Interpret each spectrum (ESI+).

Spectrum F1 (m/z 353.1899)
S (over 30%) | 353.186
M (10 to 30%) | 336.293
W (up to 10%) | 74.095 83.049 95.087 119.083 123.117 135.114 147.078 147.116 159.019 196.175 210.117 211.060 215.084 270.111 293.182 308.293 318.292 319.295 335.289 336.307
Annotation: Fragments with one fitting formula: 123.117 C9H15+. RT = 2.1 min

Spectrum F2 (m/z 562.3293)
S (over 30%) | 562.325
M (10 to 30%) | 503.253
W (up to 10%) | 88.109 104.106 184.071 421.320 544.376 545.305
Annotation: Tentative formulas, best first: C33H44N3O5+, score 0.13. Mass differences fit NH3 to 545.305. Fragments with one fitting formula: 104.106 C5H14NO+. RT = 2.4 min

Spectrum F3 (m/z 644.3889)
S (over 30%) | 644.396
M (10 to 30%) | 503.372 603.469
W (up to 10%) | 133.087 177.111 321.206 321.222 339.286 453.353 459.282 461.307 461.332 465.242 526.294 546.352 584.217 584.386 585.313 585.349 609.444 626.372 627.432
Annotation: Mass differences fit C3H9N to 585.313, C2H8NO4P to 503.372. Fragments with one fitting formula: 133.087 C6H13O3+. Often a marker: 133.087 (polyethylene glycol unit); isomers are possible. RT = 2.5 min

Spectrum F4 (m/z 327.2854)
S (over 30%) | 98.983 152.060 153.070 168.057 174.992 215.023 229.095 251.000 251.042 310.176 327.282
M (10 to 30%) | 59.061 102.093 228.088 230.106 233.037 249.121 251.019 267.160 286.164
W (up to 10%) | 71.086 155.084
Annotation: Fragments with one fitting formula: 71.086 C5H11+, 59.061 C2H7N2+. RT = 2.9 min

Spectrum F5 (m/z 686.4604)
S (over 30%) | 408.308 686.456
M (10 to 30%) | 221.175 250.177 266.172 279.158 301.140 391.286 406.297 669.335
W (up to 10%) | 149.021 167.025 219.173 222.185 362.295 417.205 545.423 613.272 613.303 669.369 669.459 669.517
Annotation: Tentative formulas, best first: C38H65NNaO8+, score 0.12. RT = 3.1 min

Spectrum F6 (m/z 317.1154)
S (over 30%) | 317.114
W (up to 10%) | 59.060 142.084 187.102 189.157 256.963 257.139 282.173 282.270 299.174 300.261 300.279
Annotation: Tentative composition C16H22KO4+. This ion alone may not settle the call. RT = 3.2 min

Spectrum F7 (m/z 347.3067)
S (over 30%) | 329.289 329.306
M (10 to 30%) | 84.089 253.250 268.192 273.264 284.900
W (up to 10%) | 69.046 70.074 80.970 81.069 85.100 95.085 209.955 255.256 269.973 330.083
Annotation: Tentative composition C20H41O4+. The selected precursor is its M+2 isotope peak. RT = 3.2 min

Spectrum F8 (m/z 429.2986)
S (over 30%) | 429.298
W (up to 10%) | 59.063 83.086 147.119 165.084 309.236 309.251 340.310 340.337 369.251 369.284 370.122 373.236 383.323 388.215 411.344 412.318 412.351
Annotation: Mass differences fit C4H8 to 373.236. Fragments with one fitting formula: 83.086 C6H11+. RT = 3.3 min

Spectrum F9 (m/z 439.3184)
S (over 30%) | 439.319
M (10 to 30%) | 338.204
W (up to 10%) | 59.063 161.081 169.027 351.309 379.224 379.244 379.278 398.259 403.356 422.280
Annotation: The ion is C27H44NaO3+. This ion alone may not settle the call. RT = 3.3 min

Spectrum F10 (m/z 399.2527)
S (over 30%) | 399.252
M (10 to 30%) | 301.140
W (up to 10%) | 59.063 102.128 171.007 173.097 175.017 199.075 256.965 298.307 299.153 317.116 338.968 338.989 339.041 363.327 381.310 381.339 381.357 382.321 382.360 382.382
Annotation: C23H36NaO4+; most likely C23H36O4 as [M+Na]+. No structure assigned. RT = 3.6 min

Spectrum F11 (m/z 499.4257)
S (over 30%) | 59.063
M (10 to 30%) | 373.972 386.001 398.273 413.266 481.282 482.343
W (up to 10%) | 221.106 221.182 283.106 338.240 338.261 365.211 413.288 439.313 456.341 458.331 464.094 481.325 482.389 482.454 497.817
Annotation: The ion is C32H55N2O2+. This ion alone may not settle the call. RT = 3.8 min

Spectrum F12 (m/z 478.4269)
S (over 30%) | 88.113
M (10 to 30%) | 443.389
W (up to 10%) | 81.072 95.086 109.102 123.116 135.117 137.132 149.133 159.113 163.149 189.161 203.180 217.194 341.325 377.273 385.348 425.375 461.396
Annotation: Tentative composition C30H56NO3+. RT = 4.4 min.
Structure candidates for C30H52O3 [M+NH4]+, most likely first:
Inoterpene A, CC(CCC(O)C(C)(C)O)C1CCC2(C)C3=C(CCC12C)C1(C)CCC(O)C(C)(C)C1CC3: 0.08
Protopanaxadiol, CC(C)=CCCC(C)(O)C1CCC2(C)C1C(O)CC1C3(C)CCC(O)C(C)(C)C3CCC12C: 0.05
CC(CCC(O)C(C)(C)O)C1CCC2(C)C3=CCC4C(C)(C)C(O)CCC4(C)C3CCC12C: 0.03
not listed: 0.84
Fragment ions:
461.396 C30H53O3+ (NH3 lost)
443.389 C30H51O2+ (H2O + NH3 lost)
88.113 C5H14N+

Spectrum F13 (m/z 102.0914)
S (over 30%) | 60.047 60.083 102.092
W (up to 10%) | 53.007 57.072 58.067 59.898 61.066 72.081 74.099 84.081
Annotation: Tentative composition C5H12NO+. RT = 4.4 min

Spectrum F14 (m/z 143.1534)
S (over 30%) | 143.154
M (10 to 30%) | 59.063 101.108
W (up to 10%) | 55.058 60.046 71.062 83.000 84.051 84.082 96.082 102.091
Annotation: C8H19N2+; most likely C8H18N2 as [M+H]+. No structure assigned. RT = 4.5 min

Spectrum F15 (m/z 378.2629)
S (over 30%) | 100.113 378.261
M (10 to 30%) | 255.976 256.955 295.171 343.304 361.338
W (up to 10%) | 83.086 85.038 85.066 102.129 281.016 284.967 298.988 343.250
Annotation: Fragments with one fitting formula: 100.113 C6H14N+, 85.066 C5H9O+, 83.086 C6H11+. RT = 4.5 min

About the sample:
Organism: Homo sapiens
Strain: HuH-7_Lok
Dose: 200 µM oleate for 24 h
Medium: delipidated serum DMEM
Genotype: non-targeting shRNA control
Material: HuH-7_Lok liver cell line cells
Treatment: BSA-oleate
Study: Metabolomics Workbench ST000679 - GNPS - Functional genomics study on Non Alcoholic fatty liver disease (NAFLD) - part II
